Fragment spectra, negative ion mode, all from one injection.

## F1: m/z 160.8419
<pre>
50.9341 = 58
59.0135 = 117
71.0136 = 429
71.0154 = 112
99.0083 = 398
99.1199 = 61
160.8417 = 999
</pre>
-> Not annotated. Eluted at 2.3 min. CE 35.

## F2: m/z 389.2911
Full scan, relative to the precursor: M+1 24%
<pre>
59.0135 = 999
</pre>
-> Tentative composition C21H41O6-. Eluted at 2.3 min. CE 35.
Peak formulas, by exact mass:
- 59.0135 C2H3O2-

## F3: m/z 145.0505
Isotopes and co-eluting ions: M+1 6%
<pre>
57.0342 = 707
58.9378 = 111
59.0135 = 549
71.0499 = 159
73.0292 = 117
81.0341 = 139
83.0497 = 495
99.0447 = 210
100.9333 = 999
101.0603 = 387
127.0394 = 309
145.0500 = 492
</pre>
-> Composition C6H9O4-; not identified further. Eluted at 2.3 min. CE 35.
Peak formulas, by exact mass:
- 145.0500 precursor
- 127.0394 C6H7O3- (H2O lost)
- 101.0603 C5H9O2- (CO2 lost)
- 99.0447 C5H7O2- (CH2O2 lost)
- 83.0497 C5H7O- (CH2O3 lost)
- 81.0341 C5H5O- (CH2O2 + H2O lost)
- 73.0292 C3H5O2- (C3H4O2 lost)
- 71.0499 C4H7O- (C2H2O3 lost)
- 59.0135 C2H3O2- (C4H6O2 lost)
- 57.0342 C3H5O- (C3H4O3 lost)

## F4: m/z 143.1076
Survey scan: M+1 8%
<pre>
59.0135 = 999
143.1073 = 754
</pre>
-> Ion C8H15O2-, likely [M-H]- of C8H16O2; structure open. Eluted at 2.3 min. CE 35.
Peak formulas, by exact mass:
- 143.1073 precursor
- 59.0135 C2H3O2- (C6H12 lost)
Ranked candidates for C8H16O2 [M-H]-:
- 25% Hexyl acetate, CCCCCCOC(C)=O
- 75% something else

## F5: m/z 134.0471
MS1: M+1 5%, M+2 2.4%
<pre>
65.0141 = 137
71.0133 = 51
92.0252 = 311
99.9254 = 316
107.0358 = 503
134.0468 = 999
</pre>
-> [M-H]- of C5H5N5, probably Adenine, Nc1nc[nH]c2ncnc1-2. Eluted at 2.3 min. CE 35.
Peak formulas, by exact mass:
- 134.0468 precursor
- 107.0358 C4H3N4- (HCN lost)
- 92.0252 C4H2N3- (CH2N2 lost)
- 65.0141 C3HN2- (C2H3N3 lost)
Ranked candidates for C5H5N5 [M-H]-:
- 75% Adenine, Nc1nc[nH]c2ncnc1-2
- 25% something else

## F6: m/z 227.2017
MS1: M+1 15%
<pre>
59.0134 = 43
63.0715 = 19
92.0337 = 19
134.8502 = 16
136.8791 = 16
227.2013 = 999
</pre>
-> Composition C14H27O2-; not identified further. Eluted at 2.3 min. CE 35.

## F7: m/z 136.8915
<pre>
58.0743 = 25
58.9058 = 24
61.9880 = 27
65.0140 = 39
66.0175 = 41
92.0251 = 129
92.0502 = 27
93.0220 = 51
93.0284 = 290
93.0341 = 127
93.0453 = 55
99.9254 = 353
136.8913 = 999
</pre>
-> Likely inorganic or metal-containing ion. This scan alone may not settle the call. Eluted at 2.3 min. CE 35.

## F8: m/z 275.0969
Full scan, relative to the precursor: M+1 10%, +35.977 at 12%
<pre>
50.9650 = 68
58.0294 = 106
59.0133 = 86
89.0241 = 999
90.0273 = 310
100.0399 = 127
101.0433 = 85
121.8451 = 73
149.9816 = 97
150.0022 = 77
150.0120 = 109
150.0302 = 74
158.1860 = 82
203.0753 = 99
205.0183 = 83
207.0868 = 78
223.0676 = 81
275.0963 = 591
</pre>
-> Ion C11H16NO7-, likely [M-H]- of C11H17NO7; structure open. The selected precursor is its M+1 isotope peak. Eluted at 2.4 min. CE 35.

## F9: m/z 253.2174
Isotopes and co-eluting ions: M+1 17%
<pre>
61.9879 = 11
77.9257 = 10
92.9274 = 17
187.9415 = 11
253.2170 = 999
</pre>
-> Tentative composition C16H29O2-. Eluted at 2.4 min. CE 35.

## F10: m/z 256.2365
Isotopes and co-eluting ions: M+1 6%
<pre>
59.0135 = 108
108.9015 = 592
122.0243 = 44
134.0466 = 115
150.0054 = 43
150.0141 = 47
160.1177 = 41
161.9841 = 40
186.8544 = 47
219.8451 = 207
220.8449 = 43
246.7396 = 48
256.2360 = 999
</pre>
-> Composition C16H31O2-; not identified further. The selected precursor is its M+1 isotope peak. Eluted at 2.4 min. CE 35.

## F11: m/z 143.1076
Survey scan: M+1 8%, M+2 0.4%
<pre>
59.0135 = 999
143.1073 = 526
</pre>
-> Ion C8H15O2-, likely [M-H]- of C8H16O2; structure open. Eluted at 2.4 min. CE 35.
Peak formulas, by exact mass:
- 143.1073 precursor
- 59.0135 C2H3O2- (C6H12 lost)
Ranked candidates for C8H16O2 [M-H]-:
- 25% Hexyl acetate, CCCCCCOC(C)=O
- 75% something else

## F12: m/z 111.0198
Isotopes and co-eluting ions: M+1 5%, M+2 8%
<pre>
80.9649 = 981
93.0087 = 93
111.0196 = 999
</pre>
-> Tentative composition C4H3N2O2-. This scan alone may not settle the call. Eluted at 2.4 min. CE 35.

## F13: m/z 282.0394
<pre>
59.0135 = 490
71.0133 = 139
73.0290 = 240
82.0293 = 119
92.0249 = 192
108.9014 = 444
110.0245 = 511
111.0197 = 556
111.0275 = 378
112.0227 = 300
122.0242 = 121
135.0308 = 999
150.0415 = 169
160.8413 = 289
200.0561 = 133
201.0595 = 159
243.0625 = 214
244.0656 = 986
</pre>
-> Not annotated. Eluted at 2.4 min. CE 35.

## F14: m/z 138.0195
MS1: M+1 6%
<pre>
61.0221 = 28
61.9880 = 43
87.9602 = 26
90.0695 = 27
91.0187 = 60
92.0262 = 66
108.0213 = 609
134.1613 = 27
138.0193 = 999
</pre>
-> Ion C6H4NO3-, likely [M-H]- of C6H5NO3; structure open. Eluted at 2.4 min. CE 35.

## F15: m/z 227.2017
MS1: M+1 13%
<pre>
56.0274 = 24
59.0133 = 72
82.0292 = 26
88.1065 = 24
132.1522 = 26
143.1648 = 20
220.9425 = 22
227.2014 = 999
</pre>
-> Composition C14H27O2-; not identified further. Eluted at 2.4 min. CE 35.

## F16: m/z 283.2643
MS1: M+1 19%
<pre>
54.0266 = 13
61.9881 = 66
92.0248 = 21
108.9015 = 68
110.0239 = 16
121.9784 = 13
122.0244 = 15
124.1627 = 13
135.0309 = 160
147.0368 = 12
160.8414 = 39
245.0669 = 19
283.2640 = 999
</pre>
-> Tentative composition C18H35O2-. Eluted at 2.4 min. CE 35.

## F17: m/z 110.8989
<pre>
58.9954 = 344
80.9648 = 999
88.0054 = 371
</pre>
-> Likely inorganic or metal-containing ion. This scan alone may not settle the call. The spectrum may be mixed. Eluted at 2.4 min. CE 35.

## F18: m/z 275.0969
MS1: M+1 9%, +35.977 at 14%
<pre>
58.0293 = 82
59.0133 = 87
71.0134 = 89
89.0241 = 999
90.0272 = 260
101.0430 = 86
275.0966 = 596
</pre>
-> Ion C11H16NO7-, likely [M-H]- of C11H17NO7; structure open. The selected precursor is its M+1 isotope peak. Eluted at 2.4 min. CE 35.

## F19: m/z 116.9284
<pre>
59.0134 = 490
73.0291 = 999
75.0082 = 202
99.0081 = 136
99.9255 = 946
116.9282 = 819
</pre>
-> Unknown. Eluted at 2.4 min. CE 35.

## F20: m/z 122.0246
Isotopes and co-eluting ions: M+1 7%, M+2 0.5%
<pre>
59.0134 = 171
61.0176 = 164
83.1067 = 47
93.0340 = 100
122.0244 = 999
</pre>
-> Tentative composition C6H4NO2-. This scan alone may not settle the call. Eluted at 2.4 min. CE 35.

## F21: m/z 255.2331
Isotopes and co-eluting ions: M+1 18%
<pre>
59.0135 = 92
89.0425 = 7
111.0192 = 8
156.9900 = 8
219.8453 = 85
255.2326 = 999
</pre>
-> Ion C16H31O2-, likely [M-H]- of C16H32O2; structure open. Eluted at 2.5 min. CE 35.
Peak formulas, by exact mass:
- 255.2326 precursor
- 59.0135 C2H3O2- (C14H28 lost)
Ranked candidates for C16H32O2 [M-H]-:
- 25% Tetradecyl acetate, CCCCCCCCCCCCCCOC(C)=O
- 7% tetradecan-2-yl acetate, CCCCCCCCCCCCC(C)OC(C)=O
- 5% tetradecan-6-yl acetate, CCCCCCCCC(CCCCC)OC(C)=O
- 5% tetradecan-7-yl acetate, CCCCCCCC(CCCCCC)OC(C)=O
- 58% something else

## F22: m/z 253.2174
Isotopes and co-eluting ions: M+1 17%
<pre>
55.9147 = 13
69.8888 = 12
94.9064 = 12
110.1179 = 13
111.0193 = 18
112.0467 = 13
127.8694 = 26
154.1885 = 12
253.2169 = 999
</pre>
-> Tentative composition C16H29O2-. Eluted at 2.5 min. CE 35.

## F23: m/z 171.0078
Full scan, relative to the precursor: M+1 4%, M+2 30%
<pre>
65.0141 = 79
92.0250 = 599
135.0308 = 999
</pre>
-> Composition C5H4ClN4O-; not identified further. Eluted at 2.5 min. CE 35.
Peak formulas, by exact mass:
- 135.0308 C5H3N4O- (HCl lost)
- 92.0250 C4H2N3- (CH2ClNO lost)
- 65.0141 C3HN2- (C2H3ClN2O lost)
Ranked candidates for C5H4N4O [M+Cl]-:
- 30% Hypoxanthine, Oc1ncnc2nc[nH]c12
- 70% something else

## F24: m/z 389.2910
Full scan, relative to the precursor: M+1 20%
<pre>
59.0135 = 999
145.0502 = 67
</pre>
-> Composition C21H41O6-; not identified further. This scan alone may not settle the call. Eluted at 2.5 min. CE 35.
Peak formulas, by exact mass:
- 145.0502 C6H9O4-
- 59.0135 C2H3O2-

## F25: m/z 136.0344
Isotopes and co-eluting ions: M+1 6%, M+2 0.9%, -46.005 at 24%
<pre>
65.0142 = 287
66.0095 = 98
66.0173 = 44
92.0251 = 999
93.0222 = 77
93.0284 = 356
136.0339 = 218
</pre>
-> Composition C5H3N4O-; not identified further. Class: Imidazopyrimidines. The selected precursor is its M+1 isotope peak. Eluted at 2.5 min. CE 35.

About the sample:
Organism: Vibrio cholerae
Instrument: Thermo Fusion Orbitrap
Method: hilic neg
Material: bacterial cells
Strain: N16961 background
Sample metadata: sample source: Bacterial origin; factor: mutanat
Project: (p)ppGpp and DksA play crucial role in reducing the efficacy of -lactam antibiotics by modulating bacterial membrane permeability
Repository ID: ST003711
